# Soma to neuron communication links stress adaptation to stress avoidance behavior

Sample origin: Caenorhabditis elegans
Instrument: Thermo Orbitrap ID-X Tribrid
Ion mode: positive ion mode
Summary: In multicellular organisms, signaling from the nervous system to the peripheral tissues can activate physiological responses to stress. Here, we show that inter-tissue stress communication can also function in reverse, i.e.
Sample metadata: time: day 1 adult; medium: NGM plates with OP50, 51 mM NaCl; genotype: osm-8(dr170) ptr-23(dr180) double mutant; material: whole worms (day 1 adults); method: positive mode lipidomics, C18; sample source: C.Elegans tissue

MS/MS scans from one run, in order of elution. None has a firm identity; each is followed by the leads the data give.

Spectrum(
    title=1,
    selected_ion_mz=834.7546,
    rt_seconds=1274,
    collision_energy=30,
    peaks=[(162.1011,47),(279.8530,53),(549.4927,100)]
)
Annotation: Ion formula probably C52H100NO6+. Some main peaks are unassigned, so the spectrum may be mixed.

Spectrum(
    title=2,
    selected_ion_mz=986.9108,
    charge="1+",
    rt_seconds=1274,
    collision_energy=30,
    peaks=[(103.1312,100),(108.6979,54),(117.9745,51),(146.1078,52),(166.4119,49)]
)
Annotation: Ion formula probably C63H120NO6+. Some main peaks are unassigned, so the spectrum may be mixed.

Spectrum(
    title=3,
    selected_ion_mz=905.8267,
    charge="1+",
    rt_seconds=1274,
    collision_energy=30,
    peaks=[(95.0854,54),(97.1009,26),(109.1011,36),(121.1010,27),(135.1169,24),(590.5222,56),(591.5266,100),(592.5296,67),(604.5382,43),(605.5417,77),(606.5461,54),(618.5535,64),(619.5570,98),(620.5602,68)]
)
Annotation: Composition C56H109N2O6+; not identified further. Another ion of the same compound would help confirm this.
Peak formulas, by exact mass: 95.0854: C7H11+; 97.1009: C7H13+; 109.1011: C8H13+; 121.1010: C9H13+; 135.1169: C10H15+; 592.5296: C37H70NO4+; 606.5461: C38H72NO4+; 620.5602: C39H74NO4+

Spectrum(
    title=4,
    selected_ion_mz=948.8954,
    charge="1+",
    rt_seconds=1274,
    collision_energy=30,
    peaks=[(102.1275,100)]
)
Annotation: Composition C60H118NO6+; not identified further. This scan alone may not settle the call.

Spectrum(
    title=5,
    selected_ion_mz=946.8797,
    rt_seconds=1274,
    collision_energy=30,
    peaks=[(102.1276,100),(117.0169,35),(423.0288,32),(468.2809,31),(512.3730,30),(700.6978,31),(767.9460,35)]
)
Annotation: Ion formula probably C60H116NO6+.

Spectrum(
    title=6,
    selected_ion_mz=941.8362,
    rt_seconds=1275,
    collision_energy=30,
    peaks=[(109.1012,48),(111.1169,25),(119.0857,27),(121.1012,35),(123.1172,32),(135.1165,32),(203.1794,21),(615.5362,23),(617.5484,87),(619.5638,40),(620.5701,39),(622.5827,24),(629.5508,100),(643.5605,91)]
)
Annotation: Ion formula probably C60H110NO6+.

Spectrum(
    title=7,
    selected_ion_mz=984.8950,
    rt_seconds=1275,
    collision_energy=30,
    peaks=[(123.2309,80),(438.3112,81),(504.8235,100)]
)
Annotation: Ion formula probably C63H118NO6+. This scan alone may not settle the call. Some main peaks are unassigned, so the spectrum may be mixed.

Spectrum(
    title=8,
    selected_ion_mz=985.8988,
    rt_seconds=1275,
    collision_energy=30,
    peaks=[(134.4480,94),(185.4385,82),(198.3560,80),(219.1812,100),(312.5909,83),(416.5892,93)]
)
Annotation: Ion formula probably C63H118NO6+. The selected precursor is its M+1 isotope peak.

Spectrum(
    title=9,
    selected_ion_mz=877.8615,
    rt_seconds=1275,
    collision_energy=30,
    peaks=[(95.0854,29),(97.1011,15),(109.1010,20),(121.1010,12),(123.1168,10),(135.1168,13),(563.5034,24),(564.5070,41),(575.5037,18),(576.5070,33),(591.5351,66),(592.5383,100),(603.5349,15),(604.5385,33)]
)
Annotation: Low-mass fragments fit 135.1168 C10H15+, 123.1168 C9H15+, 121.1010 C9H13+, 109.1010 C8H13+, 97.1011 C7H13+, 95.0854 C7H11+.

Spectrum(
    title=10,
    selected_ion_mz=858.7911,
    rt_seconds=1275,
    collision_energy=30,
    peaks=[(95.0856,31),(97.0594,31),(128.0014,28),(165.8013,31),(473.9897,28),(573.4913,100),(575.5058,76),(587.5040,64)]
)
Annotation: Ion formula probably C55H104NO5+. Another ion of the same compound would help confirm this.

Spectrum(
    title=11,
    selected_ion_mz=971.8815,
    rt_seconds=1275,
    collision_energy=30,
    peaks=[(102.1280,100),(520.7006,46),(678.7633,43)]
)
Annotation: Composition C62H116NO6+; not identified further. The selected precursor is its M+1 isotope peak.

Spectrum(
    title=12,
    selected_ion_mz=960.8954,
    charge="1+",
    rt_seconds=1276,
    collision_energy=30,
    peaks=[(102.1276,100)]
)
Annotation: Ion formula probably C61H118NO6+. This scan alone may not settle the call.

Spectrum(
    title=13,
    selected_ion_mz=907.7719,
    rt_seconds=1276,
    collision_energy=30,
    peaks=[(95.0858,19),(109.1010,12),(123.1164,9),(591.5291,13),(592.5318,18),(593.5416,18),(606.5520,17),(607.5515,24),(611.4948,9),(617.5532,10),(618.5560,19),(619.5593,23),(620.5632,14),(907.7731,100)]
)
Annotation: Composition C57H104NaO6+; not identified further. Another ion of the same compound would help confirm this. The spectrum may be mixed.

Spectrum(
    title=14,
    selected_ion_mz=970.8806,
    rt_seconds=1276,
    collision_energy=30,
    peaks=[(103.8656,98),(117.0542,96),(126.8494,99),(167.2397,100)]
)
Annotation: Ion formula probably C62H116NO6+. This scan alone may not settle the call. Some main peaks are unassigned, so the spectrum may be mixed.

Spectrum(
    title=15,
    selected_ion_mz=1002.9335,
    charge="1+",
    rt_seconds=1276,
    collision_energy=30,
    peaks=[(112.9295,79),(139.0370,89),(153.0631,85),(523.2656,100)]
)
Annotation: Ion formula probably C64H122NO6+. The selected precursor is its M+2 isotope peak.
